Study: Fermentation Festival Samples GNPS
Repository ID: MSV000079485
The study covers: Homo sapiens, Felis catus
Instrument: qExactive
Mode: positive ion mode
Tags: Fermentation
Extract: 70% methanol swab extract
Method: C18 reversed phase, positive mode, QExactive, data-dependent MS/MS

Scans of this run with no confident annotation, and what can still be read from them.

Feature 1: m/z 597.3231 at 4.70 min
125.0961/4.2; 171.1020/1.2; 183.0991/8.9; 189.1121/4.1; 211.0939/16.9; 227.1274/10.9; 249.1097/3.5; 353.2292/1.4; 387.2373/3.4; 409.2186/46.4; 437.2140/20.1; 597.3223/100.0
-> Fragments with one fitting formula: 125.0961 C8H13O+.

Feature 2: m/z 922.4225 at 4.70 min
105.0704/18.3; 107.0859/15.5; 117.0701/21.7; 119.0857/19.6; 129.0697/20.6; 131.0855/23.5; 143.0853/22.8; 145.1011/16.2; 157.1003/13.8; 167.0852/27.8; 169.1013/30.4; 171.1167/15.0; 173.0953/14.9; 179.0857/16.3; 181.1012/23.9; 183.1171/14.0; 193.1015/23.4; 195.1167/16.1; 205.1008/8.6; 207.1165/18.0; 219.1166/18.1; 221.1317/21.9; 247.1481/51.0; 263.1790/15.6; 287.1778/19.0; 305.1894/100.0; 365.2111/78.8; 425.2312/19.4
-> Fragments with one fitting formula: 171.1167 C13H15+, 169.1013 C13H13+, 145.1011 C11H13+, 143.0853 C11H11+, 131.0855 C10H11+, 129.0697 C10H9+, 119.0857 C9H11+, 117.0701 C9H9+, 107.0859 C8H11+, 105.0704 C8H9+.

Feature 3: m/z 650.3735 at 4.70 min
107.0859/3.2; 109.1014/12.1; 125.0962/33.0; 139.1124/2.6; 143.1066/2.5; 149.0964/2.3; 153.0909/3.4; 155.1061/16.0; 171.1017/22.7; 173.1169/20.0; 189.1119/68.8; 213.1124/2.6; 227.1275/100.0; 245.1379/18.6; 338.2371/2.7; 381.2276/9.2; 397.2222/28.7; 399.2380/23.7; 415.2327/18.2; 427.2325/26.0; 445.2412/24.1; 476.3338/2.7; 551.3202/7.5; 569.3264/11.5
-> Fragments with one fitting formula: 171.1017 C9H15O3+, 125.0962 C8H13O+, 109.1014 C8H13+.

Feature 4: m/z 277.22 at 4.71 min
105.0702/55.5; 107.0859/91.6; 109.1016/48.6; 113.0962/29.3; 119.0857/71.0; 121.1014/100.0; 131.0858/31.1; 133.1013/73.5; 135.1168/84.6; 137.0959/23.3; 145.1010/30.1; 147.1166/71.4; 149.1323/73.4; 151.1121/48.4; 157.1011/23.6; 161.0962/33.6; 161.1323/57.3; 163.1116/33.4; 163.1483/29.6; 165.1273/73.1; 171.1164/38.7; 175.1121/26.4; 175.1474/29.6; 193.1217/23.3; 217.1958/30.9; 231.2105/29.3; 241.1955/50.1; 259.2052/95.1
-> Unknown.

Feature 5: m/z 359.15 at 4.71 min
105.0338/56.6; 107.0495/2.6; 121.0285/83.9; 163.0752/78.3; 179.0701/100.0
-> No confident match or formula.

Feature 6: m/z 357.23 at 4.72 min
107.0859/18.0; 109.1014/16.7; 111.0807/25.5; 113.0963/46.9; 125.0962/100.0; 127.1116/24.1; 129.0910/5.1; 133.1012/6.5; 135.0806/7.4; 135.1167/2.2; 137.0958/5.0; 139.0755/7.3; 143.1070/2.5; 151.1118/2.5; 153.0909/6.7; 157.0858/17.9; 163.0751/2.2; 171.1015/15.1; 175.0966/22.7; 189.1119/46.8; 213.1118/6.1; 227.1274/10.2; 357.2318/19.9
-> Fragments with one fitting formula: 157.0858 C8H13O3+, 135.0806 C9H11O+, 133.1012 C10H13+, 129.0910 C7H13O2+, 127.1116 C8H15O+, 125.0962 C8H13O+, 113.0963 C7H13O+, 111.0807 C7H11O+, 109.1014 C8H13+, 107.0859 C8H11+.

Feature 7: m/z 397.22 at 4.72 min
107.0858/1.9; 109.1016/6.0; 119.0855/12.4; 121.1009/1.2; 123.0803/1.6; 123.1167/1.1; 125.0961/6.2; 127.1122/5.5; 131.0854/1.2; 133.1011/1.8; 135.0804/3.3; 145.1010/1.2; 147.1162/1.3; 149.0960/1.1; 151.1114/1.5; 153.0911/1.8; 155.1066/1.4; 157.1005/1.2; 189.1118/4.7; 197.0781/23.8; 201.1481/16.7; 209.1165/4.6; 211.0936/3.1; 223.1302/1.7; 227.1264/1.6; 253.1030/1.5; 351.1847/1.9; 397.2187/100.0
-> Fragments with one fitting formula: 157.1005 C12H13+, 155.1066 C9H15O2+, 147.1162 C11H15+, 135.0804 C9H11O+, 133.1011 C10H13+, 131.0854 C10H11+, 127.1122 C8H15O+, 125.0961 C8H13O+, 123.0803 C8H11O+, 119.0855 C9H11+, 109.1016 C8H13+, 107.0858 C8H11+.

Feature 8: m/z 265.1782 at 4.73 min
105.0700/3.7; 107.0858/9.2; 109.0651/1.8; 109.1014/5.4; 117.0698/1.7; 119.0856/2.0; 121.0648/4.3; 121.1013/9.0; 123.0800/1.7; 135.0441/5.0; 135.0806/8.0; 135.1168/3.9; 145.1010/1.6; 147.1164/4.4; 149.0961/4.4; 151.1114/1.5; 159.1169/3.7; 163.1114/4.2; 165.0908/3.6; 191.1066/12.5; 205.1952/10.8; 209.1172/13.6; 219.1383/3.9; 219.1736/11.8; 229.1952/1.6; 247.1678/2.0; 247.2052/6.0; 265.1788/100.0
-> Fragments with one fitting formula: 159.1169 C12H15+, 149.0961 C10H13O+, 147.1164 C11H15+, 145.1010 C11H13+, 135.1168 C10H15+, 135.0806 C9H11O+, 121.1013 C9H13+, 121.0648 C8H9O+, 119.0856 C9H11+, 117.0698 C9H9+, 109.1014 C8H13+, 109.0651 C7H9O+, 107.0858 C8H11+, 105.0700 C8H9+.

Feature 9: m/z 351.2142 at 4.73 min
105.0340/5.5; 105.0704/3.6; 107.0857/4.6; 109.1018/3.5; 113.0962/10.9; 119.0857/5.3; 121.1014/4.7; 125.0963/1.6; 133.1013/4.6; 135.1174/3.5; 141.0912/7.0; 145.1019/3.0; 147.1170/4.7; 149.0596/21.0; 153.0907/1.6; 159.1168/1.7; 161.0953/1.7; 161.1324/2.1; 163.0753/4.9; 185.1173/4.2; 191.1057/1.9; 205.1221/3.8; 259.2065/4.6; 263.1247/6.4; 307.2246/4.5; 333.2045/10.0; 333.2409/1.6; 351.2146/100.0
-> Fragments with one fitting formula: 161.1324 C12H17+, 159.1168 C12H15+, 147.1170 C11H15+, 141.0912 C8H13O2+, 135.1174 C10H15+, 133.1013 C10H13+, 125.0963 C8H13O+, 121.1014 C9H13+, 119.0857 C9H11+, 113.0962 C7H13O+, 109.1018 C8H13+, 107.0857 C8H11+, 105.0704 C8H9+.

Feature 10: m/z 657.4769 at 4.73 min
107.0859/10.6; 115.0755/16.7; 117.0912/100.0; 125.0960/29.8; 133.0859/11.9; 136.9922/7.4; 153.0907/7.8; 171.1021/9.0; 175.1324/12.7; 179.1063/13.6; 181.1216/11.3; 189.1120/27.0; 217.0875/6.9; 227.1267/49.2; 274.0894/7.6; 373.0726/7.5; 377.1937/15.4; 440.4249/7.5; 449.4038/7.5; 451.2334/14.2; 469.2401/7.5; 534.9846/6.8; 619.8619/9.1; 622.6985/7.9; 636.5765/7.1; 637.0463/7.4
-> Fragments with one fitting formula: 171.1021 C9H15O3+, 133.0859 C6H13O3+, 125.0960 C8H13O+, 117.0912 C6H13O2+, 115.0755 C6H11O2+, 107.0859 C8H11+.

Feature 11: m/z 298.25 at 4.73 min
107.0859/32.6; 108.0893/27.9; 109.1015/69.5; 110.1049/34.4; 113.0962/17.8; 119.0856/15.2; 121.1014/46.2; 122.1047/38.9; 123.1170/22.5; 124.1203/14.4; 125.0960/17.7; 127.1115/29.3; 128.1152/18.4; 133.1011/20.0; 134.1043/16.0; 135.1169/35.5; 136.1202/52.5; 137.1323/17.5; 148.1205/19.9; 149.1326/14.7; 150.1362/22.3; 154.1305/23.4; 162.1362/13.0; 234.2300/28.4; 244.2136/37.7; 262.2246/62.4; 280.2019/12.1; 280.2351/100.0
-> Fragments with one fitting formula: 149.1326 C11H17+, 137.1323 C10H17+, 135.1169 C10H15+, 133.1011 C10H13+, 127.1115 C8H15O+, 125.0960 C8H13O+, 123.1170 C9H15+, 121.1014 C9H13+, 119.0856 C9H11+, 113.0962 C7H13O+, 109.1015 C8H13+, 107.0859 C8H11+.

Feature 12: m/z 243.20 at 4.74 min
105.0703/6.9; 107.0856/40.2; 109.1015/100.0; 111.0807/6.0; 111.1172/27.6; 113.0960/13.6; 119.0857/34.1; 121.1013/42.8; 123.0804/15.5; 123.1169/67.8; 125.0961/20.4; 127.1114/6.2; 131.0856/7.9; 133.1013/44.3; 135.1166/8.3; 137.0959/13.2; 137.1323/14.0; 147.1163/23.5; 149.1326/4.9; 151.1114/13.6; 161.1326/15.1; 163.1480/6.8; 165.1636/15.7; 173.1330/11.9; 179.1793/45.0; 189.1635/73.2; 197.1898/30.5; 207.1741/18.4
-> Fragments with one fitting formula: 173.1330 C13H17+.

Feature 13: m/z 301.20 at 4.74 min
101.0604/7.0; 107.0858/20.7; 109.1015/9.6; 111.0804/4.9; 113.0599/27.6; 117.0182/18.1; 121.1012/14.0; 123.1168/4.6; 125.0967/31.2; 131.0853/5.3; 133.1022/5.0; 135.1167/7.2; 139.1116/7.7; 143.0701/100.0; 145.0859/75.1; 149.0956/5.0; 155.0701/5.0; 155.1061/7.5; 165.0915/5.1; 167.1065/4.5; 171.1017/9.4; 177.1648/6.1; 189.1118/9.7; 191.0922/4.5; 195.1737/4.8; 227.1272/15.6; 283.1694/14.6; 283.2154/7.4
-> Fragments with one fitting formula: 171.1017 C9H15O3+, 145.0859 C7H13O3+, 143.0701 C7H11O3+, 139.1116 C9H15O+, 135.1167 C10H15+, 131.0853 C10H11+, 125.0967 C8H13O+, 121.1012 C9H13+, 113.0599 C6H9O2+, 109.1015 C8H13+, 107.0858 C8H11+, 101.0604 C5H9O2+.

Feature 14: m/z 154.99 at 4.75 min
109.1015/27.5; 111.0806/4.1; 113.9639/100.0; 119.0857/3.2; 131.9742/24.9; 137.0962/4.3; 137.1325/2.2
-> Probably not a sample metabolite as such: iron adduct ion, FeC4H7N2O+. Estimated probability 0.92.

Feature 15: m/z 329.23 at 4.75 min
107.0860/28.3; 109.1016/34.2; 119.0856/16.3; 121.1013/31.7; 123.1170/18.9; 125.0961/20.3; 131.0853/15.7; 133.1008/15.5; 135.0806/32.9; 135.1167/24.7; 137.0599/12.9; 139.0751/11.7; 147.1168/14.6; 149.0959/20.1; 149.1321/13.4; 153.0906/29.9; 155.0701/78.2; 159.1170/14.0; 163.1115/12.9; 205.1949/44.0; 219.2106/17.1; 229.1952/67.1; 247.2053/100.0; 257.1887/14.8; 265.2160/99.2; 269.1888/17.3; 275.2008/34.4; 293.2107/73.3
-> Fragments with one fitting formula: 159.1170 C12H15+, 149.1321 C11H17+, 147.1168 C11H15+, 135.1167 C10H15+, 133.1008 C10H13+, 131.0853 C10H11+, 125.0961 C8H13O+, 123.1170 C9H15+, 121.1013 C9H13+, 119.0856 C9H11+, 109.1016 C8H13+, 107.0860 C8H11+.

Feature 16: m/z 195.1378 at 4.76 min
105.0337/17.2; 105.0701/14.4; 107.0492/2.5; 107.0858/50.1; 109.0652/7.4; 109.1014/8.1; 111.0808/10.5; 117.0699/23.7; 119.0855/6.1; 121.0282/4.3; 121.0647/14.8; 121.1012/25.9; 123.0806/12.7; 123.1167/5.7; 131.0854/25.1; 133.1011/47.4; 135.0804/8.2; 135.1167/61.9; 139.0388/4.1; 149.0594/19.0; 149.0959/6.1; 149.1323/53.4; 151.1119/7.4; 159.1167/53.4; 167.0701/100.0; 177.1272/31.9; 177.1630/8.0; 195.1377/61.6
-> Fragments with one fitting formula: 151.1119 C10H15O+, 149.1323 C11H17+, 149.0959 C10H13O+, 135.1167 C10H15+, 135.0804 C9H11O+, 133.1011 C10H13+, 123.1167 C9H15+, 123.0806 C8H11O+, 121.1012 C9H13+, 121.0647 C8H9O+, 119.0855 C9H11+, 111.0808 C7H11O+, 109.1014 C8H13+, 109.0652 C7H9O+, 107.0858 C8H11+, 105.0701 C8H9+.

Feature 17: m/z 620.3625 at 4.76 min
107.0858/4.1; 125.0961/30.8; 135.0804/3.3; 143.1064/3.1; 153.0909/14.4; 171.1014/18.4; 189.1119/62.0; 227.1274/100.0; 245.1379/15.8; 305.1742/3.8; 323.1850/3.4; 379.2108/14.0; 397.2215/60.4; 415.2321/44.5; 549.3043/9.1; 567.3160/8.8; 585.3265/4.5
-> Fragments with one fitting formula: 171.1014 C9H15O3+, 125.0961 C8H13O+.

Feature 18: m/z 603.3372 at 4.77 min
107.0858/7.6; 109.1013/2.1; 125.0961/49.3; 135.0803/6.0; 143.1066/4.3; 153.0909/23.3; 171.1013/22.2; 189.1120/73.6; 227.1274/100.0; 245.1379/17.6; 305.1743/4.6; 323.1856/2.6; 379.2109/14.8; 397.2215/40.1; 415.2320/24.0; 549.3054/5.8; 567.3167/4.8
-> Fragments with one fitting formula: 135.0803 C9H11O+, 125.0961 C8H13O+, 107.0858 C8H11+.

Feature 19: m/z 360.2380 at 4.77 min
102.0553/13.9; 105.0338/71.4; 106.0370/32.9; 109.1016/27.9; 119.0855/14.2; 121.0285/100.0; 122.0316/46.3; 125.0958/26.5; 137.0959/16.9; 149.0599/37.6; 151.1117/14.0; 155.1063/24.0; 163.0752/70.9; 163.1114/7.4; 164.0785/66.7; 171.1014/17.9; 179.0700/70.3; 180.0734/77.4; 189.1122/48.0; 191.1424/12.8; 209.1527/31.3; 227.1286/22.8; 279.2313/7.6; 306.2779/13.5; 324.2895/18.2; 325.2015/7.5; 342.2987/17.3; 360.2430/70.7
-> Fragments with one fitting formula: 171.1014 C9H15O3+, 151.1117 C10H15O+, 137.0959 C9H13O+, 125.0958 C8H13O+, 119.0855 C9H11+, 109.1016 C8H13+, 102.0553 C4H8NO2+.
